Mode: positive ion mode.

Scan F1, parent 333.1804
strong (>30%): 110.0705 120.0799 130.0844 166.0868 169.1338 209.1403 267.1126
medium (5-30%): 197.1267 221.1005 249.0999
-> Tentative composition C18H25N2O4+. It comes off at 0.6 min.

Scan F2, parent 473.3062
strong (>30%): 200.1386 [C9H18N3O2+] 228.1319 246.1819
medium (5-30%): 129.1038 130.0852 [C6H12NO2+] 141.1026 [C7H13N2O+] 147.1119 [C6H15N2O2+] 183.1108 327.2039 473.3049 [C21H41N6O6+ (precursor)]
-> Likely formula C21H40N6O6 ([M+H]+, ion C21H41N6O6+). Class: Polypeptides. This scan alone may not settle the call. It comes off at 0.6 min.
Possible structures for C21H40N6O6 [M+H]+ (probability): CC(C)CC(NC(=O)C(N)CC(N)=O)C(=O)NC(C(=O)NC(CCCCN)C(=O)O)C(C)C (in silico) (7%); CCC(C)C(NC(=O)C(N)CC(N)=O)C(=O)NC(C(=O)NC(CCCCN)C(=O)O)C(C)C (in silico) (5%); none of these (88%)

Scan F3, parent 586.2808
strong (>30%): 185.0921 [C8H13N2O3+] 213.0850 [C9H13N2O4+] 227.0675 243.1077 244.0922 261.1166 586.2880
medium (5-30%): 186.0930 242.1527 [C16H20NO+] 326.1684 [C15H24N3O5+]
-> Likely formula C24H39N7O10 ([M+H]+, ion C24H40N7O10+). Class: Polypeptides. This scan alone may not settle the call. It comes off at 0.6 min.

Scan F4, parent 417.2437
strong (>30%): 175.1160 417.2423 [C17H33N6O6+ (precursor)]
medium (5-30%): 129.1006 156.1127 [C7H14N3O+] 158.0915 [C6H12N3O2+] 197.1277 [C10H17N2O2+] 225.1224 [C11H17N2O3+] 243.1319 [C11H19N2O4+] 271.1740 [C12H23N4O3+] 399.2429
-> Likely formula C17H32N6O6 ([M+H]+, ion C17H33N6O6+). Class: Polypeptides. This scan alone may not settle the call. It comes off at 0.7 min.

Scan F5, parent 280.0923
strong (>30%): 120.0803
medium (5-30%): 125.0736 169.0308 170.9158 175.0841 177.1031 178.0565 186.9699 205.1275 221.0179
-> Tentative composition C8H20NNaO6P+. This ion alone may not settle the call. It comes off at 0.9 min.

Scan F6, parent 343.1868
strong (>30%): 130.0649 [C9H8N+] 153.0640 155.0811 [C7H11N2O2+] 170.0613 284.1380 [C16H18N3O2+ (loss of CH5N3)] 326.1601 [C17H20N5O2+ (loss of NH3)] 343.1837 [C17H23N6O2+ (precursor)]
medium (5-30%): 129.1003 175.1195 285.1440
-> [M+H]+ of C17H22N6O2; a weak lead is NC(N)=NCCCC1NC(=O)C(Cc2c[nH]c3ccccc23)NC1=O or something close to it. Class: Indoles and derivatives. This scan alone may not settle the call. It comes off at 1.0 min.
Possible structures for C17H22N6O2 [M+H]+ (probability): NC(N)=NCCCC1NC(=O)C(Cc2c[nH]c3ccccc23)NC1=O (51%); none of these (49%)

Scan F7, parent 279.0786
strong (>30%): 120.0816 132.0089 146.0592 [C9H8NO+] 148.0760 [C9H10NO+] 159.0657 174.0780 [C10H10N2O+•] 175.0860 [C10H11N2O+] 190.0318 [C10H8NOS+ (loss of C3H7NO2)]
medium (5-30%): 133.0086 173.0289 [C10H7NS+•]
-> Tentatively O=C(O)C1CSC(Cc2c[nH]c3ccc(O)cc23)N1 (C13H14N2O3S, [M+H]+). It comes off at 1.1 min.
Possible structures for C13H14N2O3S [M+H]+ (probability): O=C(O)C1CSC(Cc2c[nH]c3ccc(O)cc23)N1 (67%); none of these (33%)

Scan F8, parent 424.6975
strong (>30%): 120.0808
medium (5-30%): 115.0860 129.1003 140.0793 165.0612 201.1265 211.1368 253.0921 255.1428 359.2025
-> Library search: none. No formula scored well. Low-mass fragments fit 115.0860 C5H11N2O+. It comes off at 1.3 min.

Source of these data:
Organism: Mus musculus
Acquired on: maXis
Preparation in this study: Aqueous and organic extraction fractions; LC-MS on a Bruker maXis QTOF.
Extract: aqueous
Data set: Mouse dataset
Repository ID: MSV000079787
